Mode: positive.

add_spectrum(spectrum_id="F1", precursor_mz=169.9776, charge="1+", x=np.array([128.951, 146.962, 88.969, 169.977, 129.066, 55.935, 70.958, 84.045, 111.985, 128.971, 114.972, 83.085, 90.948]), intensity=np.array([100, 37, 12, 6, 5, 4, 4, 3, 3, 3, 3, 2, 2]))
Reads as inorganic or metal-containing ion. Confidence 0.80. Retention 10.2 min.

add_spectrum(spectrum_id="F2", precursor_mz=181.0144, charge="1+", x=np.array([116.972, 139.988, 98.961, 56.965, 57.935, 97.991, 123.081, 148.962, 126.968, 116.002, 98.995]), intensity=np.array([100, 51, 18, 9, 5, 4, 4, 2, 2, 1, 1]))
Reads as inorganic or metal-containing ion. Confidence 0.80. Retention 10.3 min.

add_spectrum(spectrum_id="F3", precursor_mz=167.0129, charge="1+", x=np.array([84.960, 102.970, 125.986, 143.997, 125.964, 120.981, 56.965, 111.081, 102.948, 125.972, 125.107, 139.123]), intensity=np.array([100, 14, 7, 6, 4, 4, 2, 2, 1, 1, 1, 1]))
Reads as inorganic or metal-containing ion. Confidence 0.80. Retention 10.3 min.

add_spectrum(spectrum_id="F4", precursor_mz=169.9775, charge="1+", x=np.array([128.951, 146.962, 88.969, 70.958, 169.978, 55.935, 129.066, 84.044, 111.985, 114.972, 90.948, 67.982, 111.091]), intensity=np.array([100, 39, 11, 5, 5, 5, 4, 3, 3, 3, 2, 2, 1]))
Reads as inorganic or metal-containing ion. Confidence 0.80. Retention 10.1 min.

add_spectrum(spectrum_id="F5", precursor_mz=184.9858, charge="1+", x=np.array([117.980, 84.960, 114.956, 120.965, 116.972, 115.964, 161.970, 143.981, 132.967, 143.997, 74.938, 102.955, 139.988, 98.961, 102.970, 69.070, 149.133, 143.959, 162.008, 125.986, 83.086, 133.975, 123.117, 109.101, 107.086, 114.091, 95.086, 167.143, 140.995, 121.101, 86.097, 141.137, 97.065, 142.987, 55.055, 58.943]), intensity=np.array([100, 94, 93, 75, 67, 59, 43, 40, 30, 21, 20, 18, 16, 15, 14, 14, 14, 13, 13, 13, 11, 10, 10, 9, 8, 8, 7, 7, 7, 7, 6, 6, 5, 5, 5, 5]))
Reads as inorganic or metal-containing ion. Confidence 0.80. Retention 10.3 min.

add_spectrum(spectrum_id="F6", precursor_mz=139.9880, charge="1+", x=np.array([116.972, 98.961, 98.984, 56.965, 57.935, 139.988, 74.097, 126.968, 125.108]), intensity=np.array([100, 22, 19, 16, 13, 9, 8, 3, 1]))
Reads as inorganic or metal-containing ion. Confidence 0.80. Retention 10.1 min.

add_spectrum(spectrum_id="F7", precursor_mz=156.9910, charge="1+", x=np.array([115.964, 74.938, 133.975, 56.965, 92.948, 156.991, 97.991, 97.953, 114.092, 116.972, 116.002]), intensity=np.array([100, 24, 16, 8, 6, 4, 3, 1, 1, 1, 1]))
Reads as inorganic or metal-containing ion. Confidence 0.80. Retention 10.3 min.

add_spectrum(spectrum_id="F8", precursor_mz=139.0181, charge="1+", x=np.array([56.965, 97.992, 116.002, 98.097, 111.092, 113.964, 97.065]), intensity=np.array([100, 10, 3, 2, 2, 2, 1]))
Likely calcium adduct ion: CaC4H7N2O+. A better scan would help confirm this. Confidence 0.90. Retention 10.1 min.

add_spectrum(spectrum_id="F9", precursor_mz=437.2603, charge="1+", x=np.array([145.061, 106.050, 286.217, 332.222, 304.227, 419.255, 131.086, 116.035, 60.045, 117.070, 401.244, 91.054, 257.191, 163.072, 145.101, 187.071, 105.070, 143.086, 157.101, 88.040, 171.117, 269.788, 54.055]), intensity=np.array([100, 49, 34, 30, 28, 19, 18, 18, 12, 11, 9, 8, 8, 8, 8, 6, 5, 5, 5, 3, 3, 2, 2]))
By mass alone: 145.101 C11H13+, 145.061 C5H9N2O3+, 131.086 C10H11+, 117.070 C9H9+, 116.035 C4H6NO3+, 106.050 C3H8NO3+, 105.070 C8H9+, 91.054 C7H7+, 60.045 C2H6NO+. No confident formula. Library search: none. Retention 10.2 min.

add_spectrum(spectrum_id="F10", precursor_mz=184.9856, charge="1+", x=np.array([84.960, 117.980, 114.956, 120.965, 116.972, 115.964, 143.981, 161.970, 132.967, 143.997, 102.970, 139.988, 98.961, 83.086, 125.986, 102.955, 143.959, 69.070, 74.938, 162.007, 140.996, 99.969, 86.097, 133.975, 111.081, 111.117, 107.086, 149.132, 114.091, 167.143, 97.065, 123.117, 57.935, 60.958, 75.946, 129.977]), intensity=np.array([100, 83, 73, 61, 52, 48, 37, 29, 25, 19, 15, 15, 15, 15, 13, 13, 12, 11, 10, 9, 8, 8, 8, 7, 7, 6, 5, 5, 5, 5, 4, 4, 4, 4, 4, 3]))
Reads as inorganic or metal-containing ion. Confidence 0.80. Retention 10.1 min.

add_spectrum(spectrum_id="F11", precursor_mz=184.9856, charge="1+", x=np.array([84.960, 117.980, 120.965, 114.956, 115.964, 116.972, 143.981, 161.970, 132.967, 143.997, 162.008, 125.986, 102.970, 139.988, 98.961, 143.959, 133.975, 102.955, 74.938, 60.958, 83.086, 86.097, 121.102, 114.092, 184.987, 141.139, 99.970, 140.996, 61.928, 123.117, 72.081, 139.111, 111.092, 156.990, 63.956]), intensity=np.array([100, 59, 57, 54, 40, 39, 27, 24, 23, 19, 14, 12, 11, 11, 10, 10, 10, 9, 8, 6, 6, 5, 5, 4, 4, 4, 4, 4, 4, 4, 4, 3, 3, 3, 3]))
Reads as inorganic or metal-containing ion. Confidence 0.80. Retention 10.0 min.

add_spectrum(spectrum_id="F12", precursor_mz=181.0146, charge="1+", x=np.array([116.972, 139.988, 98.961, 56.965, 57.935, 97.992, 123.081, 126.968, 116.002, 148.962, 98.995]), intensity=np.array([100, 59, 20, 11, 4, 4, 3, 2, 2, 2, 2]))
Reads as inorganic or metal-containing ion. Confidence 0.80. Retention 10.2 min.

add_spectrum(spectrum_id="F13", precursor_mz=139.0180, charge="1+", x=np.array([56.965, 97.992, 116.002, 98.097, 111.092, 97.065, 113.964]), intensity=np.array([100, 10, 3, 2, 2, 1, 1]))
Likely calcium adduct ion: CaC4H7N2O+. A better scan would help confirm this. Confidence 0.90. Retention 10.0 min.

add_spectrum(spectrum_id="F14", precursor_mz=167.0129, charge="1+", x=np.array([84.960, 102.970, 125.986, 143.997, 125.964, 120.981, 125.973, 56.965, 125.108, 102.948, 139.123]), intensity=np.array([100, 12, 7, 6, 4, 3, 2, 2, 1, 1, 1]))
Reads as inorganic or metal-containing ion. Confidence 0.80. Retention 10.2 min.

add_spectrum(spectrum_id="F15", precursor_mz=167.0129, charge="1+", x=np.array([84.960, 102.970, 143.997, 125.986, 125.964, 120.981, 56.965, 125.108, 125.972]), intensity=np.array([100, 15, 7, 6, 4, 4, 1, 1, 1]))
Reads as inorganic or metal-containing ion. Confidence 0.80. Retention 10.1 min.

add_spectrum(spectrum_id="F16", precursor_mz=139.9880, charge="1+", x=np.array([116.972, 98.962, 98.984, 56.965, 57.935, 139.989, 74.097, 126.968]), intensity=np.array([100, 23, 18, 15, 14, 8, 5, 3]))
Reads as inorganic or metal-containing ion. Confidence 0.80. Retention 10.1 min.

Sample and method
Organism: Bacteroides cellulosilyticus
MS platform: Q Exactive
Sample metadata: setting: anaerobic culture; medium: diluted BHI (5x) with added chemical compounds; time: 120 h; method: C18 reverse phase, positive mode, Q Exactive; extract: methanol-water (4:1)
Data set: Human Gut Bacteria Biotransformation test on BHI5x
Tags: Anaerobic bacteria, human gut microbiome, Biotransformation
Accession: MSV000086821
